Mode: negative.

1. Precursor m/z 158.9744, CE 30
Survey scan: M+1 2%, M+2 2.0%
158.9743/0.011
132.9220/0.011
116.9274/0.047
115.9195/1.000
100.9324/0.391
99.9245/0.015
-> Reads as inorganic or metal-containing ion. Estimated probability 0.80. Observed at 6.4 min.

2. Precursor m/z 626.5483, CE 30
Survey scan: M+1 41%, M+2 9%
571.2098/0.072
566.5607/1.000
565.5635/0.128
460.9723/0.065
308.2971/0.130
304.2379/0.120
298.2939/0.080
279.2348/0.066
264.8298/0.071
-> Reads as inorganic or metal-containing ion. A better scan would help confirm this. Estimated probability 0.78. Observed at 6.4 min.

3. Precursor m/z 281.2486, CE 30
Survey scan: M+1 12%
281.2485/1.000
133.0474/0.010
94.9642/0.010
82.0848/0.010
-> Ion formula probably C18H33O2-. May be an in-source fragment. Observed at 6.4 min.

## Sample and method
Organism: Homo sapiens
MS platform: Thermo Q Exactive HF hybrid Orbitrap
This injection: material: iPSC-derived cardiomyocytes; genotype: HADHA mutant; treatment: fatty acid supplementation; time: 6 days; mass range: lowmz; method: reversed phase C18, negative mode
Dataset: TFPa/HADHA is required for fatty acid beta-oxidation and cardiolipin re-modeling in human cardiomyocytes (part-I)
